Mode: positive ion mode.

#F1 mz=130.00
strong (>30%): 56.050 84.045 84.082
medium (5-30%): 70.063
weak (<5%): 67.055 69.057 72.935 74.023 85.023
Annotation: Reads as inorganic or metal-containing ion. This scan alone may not settle the call. It comes off at 1.3 min.

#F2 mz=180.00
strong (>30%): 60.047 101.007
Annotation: Reads as inorganic or metal-containing ion. This scan alone may not settle the call. It comes off at 1.3 min.

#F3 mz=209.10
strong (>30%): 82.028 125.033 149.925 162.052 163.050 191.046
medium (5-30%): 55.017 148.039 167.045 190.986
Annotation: Reads as inorganic or metal-containing ion. This scan alone may not settle the call. It comes off at 1.3 min.

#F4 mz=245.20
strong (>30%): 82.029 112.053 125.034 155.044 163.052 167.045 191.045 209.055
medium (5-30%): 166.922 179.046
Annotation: Reads as inorganic or metal-containing ion. This scan alone may not settle the call. It comes off at 1.3 min.

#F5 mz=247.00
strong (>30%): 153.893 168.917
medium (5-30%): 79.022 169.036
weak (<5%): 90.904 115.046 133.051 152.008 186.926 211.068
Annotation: Reads as inorganic or metal-containing ion. It comes off at 1.3 min.

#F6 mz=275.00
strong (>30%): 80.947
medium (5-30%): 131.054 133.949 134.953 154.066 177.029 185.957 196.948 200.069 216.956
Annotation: Reads as inorganic or metal-containing ion. This scan alone may not settle the call. It comes off at 1.3 min.

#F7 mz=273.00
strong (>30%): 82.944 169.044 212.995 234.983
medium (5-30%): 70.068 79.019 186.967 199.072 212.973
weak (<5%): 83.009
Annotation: Reads as inorganic or metal-containing ion. It comes off at 1.3 min.

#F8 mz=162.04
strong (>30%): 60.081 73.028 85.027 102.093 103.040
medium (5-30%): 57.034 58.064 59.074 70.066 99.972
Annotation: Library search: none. No formula scored well. By mass alone: 57.034 C3H5O+. It comes off at 1.3 min.

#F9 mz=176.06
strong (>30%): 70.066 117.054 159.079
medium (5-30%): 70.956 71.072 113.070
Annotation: Reads as inorganic or metal-containing ion. This scan alone may not settle the call. It comes off at 1.3 min.

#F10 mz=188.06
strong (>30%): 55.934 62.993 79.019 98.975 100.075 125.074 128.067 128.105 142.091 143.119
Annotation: Reads as inorganic or metal-containing ion. This scan alone may not settle the call. It comes off at 1.3 min.

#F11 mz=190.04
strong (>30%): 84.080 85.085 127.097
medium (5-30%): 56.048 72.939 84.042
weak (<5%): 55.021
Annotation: Reads as inorganic or metal-containing ion. This scan alone may not settle the call. It comes off at 1.3 min.

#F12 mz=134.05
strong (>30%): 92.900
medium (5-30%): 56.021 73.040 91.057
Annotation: Reads as inorganic or metal-containing ion. This scan alone may not settle the call. It comes off at 1.4 min.

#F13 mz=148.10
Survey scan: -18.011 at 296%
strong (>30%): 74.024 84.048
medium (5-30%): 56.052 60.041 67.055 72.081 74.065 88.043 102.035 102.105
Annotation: Reads as inorganic or metal-containing ion. This scan alone may not settle the call. It comes off at 1.4 min.

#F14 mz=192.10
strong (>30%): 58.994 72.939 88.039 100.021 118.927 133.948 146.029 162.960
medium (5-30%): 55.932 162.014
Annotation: Reads as inorganic or metal-containing ion. This scan alone may not settle the call. It comes off at 1.4 min.

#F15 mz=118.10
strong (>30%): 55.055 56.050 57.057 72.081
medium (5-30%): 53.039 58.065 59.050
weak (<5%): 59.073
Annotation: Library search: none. No formula scored well. It comes off at 1.4 min.

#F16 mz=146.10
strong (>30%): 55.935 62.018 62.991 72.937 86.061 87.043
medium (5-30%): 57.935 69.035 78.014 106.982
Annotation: Reads as inorganic or metal-containing ion. This scan alone may not settle the call. It comes off at 1.4 min.

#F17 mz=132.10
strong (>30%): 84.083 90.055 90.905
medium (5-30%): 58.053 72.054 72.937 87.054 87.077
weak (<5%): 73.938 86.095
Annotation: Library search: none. No formula scored well. It comes off at 1.4 min.

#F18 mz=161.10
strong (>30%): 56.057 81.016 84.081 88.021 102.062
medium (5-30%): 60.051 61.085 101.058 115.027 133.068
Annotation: Reads as inorganic or metal-containing ion. This scan alone may not settle the call. It comes off at 1.4 min.

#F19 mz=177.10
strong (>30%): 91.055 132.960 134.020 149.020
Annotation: Reads as inorganic or metal-containing ion. This scan alone may not settle the call. It comes off at 1.4 min.

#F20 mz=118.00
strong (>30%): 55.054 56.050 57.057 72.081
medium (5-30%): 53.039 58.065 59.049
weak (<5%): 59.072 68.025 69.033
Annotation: Reads as inorganic or metal-containing ion. This scan alone may not settle the call. It comes off at 1.4 min.

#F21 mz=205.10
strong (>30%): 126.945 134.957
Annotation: Reads as inorganic or metal-containing ion. This scan alone may not settle the call. It comes off at 1.4 min.

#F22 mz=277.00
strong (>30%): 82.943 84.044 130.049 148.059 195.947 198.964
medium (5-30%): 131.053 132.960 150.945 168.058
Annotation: Reads as inorganic or metal-containing ion. This scan alone may not settle the call. It comes off at 1.4 min.

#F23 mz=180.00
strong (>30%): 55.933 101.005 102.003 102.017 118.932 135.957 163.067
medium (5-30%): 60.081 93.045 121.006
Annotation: Reads as inorganic or metal-containing ion. This scan alone may not settle the call. The spectrum may be mixed. It comes off at 1.4 min.

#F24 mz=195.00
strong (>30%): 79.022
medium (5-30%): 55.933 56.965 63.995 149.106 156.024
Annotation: Reads as inorganic or metal-containing ion. This scan alone may not settle the call. The spectrum may be mixed. It comes off at 1.4 min.

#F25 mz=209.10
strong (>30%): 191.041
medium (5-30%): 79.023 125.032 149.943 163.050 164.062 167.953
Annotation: Reads as inorganic or metal-containing ion. This scan alone may not settle the call. It comes off at 1.4 min.

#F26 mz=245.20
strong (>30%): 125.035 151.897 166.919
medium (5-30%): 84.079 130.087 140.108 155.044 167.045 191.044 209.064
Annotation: Reads as inorganic or metal-containing ion. This scan alone may not settle the call. It comes off at 1.4 min.

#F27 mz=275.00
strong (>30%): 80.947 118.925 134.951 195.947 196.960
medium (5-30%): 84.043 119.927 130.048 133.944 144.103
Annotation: Reads as inorganic or metal-containing ion. It comes off at 1.4 min.

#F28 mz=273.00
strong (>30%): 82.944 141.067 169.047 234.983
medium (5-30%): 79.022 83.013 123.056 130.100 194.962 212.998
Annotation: Reads as inorganic or metal-containing ion. This scan alone may not settle the call. It comes off at 1.4 min.

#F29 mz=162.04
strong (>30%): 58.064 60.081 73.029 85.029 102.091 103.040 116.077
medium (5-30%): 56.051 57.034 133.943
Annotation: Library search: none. No formula scored well. By mass alone: 85.029 C4H5O2+, 73.029 C3H5O2+, 57.034 C3H5O+. Often a marker: 85.029 (the acylcarnitine marker); isomers are possible. It comes off at 1.4 min.

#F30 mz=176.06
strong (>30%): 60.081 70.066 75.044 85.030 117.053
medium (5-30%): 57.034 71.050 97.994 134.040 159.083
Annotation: Reads as inorganic or metal-containing ion. This scan alone may not settle the call. It comes off at 1.4 min.

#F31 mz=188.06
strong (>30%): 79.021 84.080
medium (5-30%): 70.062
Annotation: Reads as inorganic or metal-containing ion. This scan alone may not settle the call. It comes off at 1.4 min.

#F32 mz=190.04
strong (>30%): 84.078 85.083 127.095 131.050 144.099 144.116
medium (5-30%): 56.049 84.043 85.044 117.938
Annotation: Reads as inorganic or metal-containing ion. This scan alone may not settle the call. It comes off at 1.4 min.

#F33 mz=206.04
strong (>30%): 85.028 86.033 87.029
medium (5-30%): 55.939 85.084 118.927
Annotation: Reads as inorganic or metal-containing ion. This scan alone may not settle the call. It comes off at 1.4 min.

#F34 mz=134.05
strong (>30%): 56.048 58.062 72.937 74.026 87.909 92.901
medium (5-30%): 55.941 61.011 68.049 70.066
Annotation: Reads as inorganic or metal-containing ion. This scan alone may not settle the call. It comes off at 1.4 min.

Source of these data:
Organism or sample type: Mus musculus
Mass spectrometer: ABI Sciex 5600 TripleTOF
Material: serum
Genotype: Ahr knockout (Ahr-/-)
Treatment: none (chow diet)
Run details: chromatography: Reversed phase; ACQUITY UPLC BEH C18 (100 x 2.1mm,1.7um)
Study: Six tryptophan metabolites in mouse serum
